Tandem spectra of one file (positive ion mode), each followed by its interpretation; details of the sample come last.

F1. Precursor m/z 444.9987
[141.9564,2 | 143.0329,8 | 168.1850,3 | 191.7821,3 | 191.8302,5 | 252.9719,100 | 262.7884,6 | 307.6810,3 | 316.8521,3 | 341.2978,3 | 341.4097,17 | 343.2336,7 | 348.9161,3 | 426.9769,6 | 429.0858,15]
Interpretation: Likely inorganic or metal-containing ion. Observed at 65 s.

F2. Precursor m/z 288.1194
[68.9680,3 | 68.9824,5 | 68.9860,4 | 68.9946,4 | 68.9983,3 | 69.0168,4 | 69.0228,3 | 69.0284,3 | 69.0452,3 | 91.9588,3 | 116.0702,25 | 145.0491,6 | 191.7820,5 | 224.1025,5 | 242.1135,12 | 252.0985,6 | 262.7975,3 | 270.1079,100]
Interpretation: Losses from the precursor: H2O to 270.1079, CH2O2 to 242.1135. Ranked ion formulas (unconfirmed): C11H18N3O6+ (score 0.17, explains 45%). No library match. Observed at 78 s.

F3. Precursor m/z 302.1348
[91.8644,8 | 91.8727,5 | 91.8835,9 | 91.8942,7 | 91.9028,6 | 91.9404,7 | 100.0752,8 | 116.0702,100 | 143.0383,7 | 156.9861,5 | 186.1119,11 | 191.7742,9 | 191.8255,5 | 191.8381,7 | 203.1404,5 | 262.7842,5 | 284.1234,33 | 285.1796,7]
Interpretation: Best ion formula, uncertain: C12H20N3O6+. Observed at 83 s.
Assigned peaks: 284.1234: C12H18N3O5+ | 186.1119: C9H16NO3+ | 116.0702: C5H10NO2+ | 100.0752: C5H10NO+

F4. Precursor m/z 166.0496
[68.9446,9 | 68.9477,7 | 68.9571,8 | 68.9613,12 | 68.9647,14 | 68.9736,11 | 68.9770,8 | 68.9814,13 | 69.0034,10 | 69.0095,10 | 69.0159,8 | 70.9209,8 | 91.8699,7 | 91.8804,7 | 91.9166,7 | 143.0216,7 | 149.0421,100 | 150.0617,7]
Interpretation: Best ion formula, uncertain: C8H8NO3+. Much of the strong signal is not assigned to this ion. Observed at 91 s.

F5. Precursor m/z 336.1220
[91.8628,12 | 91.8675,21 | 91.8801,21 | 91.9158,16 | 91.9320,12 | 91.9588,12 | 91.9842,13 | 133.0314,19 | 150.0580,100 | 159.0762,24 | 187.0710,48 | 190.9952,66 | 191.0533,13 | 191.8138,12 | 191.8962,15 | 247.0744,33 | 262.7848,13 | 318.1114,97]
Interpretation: C12H22N3O6S+; most likely C12H21N3O6S as [M+H]+. No structure assigned. Observed at 119 s.
Assigned peaks: 318.1114: C12H20N3O5S+ | 247.0744: C9H15N2O4S+ | 187.0710: C7H11N2O4+ | 159.0762: C6H11N2O3+ | 150.0580: C5H12NO2S+ | 133.0314: C5H9O2S+
Structure candidates for C12H21N3O6S [M+H]+, most likely first: Ala-Asp-Met, CSCCC(NC(=O)C(CC(=O)O)NC(=O)C(C)N)C(=O)O, p=0.14 | Gly-Glu-Met, CSCCC(NC(=O)C(CCC(=O)O)NC(=O)CN)C(=O)O, p=0.09 | Asp-Ala-Met, CSCCC(NC(=O)C(C)NC(=O)C(N)CC(=O)O)C(=O)O, p=0.05 | not listed, p=0.72

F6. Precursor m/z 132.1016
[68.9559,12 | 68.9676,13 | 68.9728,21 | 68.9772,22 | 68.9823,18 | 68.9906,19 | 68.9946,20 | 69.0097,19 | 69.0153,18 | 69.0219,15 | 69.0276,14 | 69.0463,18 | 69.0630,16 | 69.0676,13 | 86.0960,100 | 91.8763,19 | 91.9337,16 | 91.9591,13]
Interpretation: Composition C6H14NO2+; not identified further. Much of the strong signal is not assigned to this ion. Observed at 202 s.

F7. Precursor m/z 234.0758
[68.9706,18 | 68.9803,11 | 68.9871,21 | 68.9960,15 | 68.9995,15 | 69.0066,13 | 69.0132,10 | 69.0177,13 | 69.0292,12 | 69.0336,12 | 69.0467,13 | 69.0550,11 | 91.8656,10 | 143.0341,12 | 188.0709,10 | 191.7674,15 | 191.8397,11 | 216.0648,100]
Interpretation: C12H12NO4+; most likely C12H11NO4 as [M+H]+. No structure assigned. Observed at 241 s.

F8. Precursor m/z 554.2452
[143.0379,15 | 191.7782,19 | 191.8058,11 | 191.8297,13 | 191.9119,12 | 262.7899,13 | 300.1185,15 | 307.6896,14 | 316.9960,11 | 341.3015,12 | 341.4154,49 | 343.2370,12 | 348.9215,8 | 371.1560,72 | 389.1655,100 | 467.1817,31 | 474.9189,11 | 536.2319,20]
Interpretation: Best ion formula, uncertain: C24H36N5O10+. Observed at 279 s.
Assigned peaks: 536.2319: C24H34N5O9+ | 389.1655: C15H25N4O8+ | 371.1560: C15H23N4O7+ | 343.2370: C21H31N2O2+ | 300.1185: C12H18N3O6+

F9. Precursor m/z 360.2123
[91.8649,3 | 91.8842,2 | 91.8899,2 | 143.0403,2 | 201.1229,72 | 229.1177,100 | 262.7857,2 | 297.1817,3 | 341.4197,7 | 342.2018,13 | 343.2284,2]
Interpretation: Best ion formula, uncertain: C16H30N3O6+. The call may need more than this one scan. Observed at 339 s.
Assigned peaks: 342.2018: C16H28N3O5+ | 229.1177: C10H17N2O4+ | 201.1229: C9H17N2O3+
Structure candidates for C16H29N3O6 [M+H]+, most likely first: Leu-Leu-Asp, CC(C)CC(N)C(=O)NC(CC(C)C)C(=O)NC(CC(=O)O)C(=O)O, p=0.07 | Ile-Ile-Asp, CCC(C)C(N)C(=O)NC(C(=O)NC(CC(=O)O)C(=O)O)C(C)CC, p=0.07 | Leu-Ile-Asp, CCC(C)C(NC(=O)C(N)CC(C)C)C(=O)NC(CC(=O)O)C(=O)O, p=0.06 | Ile-Leu-Asp, CCC(C)C(N)C(=O)NC(CC(C)C)C(=O)NC(CC(=O)O)C(=O)O, p=0.06 | not listed, p=0.74

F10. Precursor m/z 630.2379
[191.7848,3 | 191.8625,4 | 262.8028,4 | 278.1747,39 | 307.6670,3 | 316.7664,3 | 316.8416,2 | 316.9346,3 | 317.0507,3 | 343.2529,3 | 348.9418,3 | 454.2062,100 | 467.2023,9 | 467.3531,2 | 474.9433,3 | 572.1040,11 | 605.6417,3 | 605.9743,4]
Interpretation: Best ion formula, uncertain: C28H40NO15+. Observed at 361 s.
Assigned peaks: 454.2062: C22H32NO9+ | 278.1747: C16H24NO3+

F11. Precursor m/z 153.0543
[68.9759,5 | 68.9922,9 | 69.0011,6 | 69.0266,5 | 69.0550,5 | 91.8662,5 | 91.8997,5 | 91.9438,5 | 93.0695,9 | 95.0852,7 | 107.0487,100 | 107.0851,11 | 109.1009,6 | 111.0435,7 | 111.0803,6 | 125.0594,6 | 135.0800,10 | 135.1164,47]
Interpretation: C8H9O3+; most likely C8H8O3 as [M+H]+. No structure assigned. Observed at 365 s.
Assigned peaks: 125.0594: C7H9O2+ | 111.0435: C6H7O2+ | 107.0487: C7H7O+
Structure candidates for C8H8O3 [M+H]+, most likely first: Mandelic acid, O=C(O)C(O)c1ccccc1, p=0.24 | not listed, p=0.76

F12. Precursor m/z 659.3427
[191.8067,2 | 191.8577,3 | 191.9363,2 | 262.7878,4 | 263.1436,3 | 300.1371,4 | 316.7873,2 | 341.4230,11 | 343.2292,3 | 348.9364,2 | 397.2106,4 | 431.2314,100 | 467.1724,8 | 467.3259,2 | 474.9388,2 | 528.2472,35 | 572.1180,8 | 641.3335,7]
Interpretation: Ranked ion formulas (unconfirmed): C37H47N4O7+ (score 0.16, explains 57%). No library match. Observed at 382 s.

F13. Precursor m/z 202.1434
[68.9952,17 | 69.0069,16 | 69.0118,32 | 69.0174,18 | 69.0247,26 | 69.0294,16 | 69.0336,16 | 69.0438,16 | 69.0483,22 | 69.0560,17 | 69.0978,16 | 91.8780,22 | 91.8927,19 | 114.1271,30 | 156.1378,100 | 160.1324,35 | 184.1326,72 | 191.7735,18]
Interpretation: C10H20NO3+; most likely C10H19NO3 as [M+H]+. No structure assigned. Much of the strong signal is not assigned to this ion. Observed at 465 s.

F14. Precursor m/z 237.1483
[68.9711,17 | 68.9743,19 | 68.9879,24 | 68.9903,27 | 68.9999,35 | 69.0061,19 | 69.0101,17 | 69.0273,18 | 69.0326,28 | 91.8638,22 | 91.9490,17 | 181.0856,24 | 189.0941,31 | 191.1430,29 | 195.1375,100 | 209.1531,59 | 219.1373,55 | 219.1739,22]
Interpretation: Composition C14H21O3+; not identified further. Much of the strong signal is not assigned to this ion. Observed at 476 s.

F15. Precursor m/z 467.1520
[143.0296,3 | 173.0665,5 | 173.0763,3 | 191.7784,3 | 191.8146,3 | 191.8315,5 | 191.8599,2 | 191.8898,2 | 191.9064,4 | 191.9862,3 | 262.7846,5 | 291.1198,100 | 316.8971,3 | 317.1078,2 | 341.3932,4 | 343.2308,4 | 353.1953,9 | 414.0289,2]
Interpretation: Best ion formula, uncertain: C20H28NaO11+. This ion alone may not settle the call. Observed at 520 s.
Assigned peaks: 291.1198: C14H20NaO5+

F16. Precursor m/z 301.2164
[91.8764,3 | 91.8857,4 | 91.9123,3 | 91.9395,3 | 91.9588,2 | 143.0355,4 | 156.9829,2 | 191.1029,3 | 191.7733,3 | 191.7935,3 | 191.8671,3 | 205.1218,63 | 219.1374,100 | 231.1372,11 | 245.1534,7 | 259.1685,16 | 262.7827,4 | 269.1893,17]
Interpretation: Best ion formula, uncertain: C20H29O2+. Observed at 599 s.
Assigned peaks: 269.1893: C19H25O+ | 259.1685: C17H23O2+ | 245.1534: C16H21O2+ | 231.1372: C15H19O2+ | 219.1374: C14H19O2+ | 205.1218: C13H17O2+

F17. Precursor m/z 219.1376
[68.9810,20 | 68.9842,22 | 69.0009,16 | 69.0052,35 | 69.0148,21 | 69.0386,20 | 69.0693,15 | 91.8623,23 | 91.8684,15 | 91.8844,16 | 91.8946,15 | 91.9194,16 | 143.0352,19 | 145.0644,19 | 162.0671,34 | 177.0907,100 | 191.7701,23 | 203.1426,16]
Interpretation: Best ion formula, uncertain: C14H19O2+. Much of the strong signal is not assigned to this ion. Observed at 601 s.

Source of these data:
Species: Homo sapiens
Mass spectrometer: LTQ Orbitrap
Sample: time: 24 h; material: urine; treatment: blueberry (Vaccinium corymbosum) supplement; method: positive ionization, DDA, LTQ Orbitrap
Project: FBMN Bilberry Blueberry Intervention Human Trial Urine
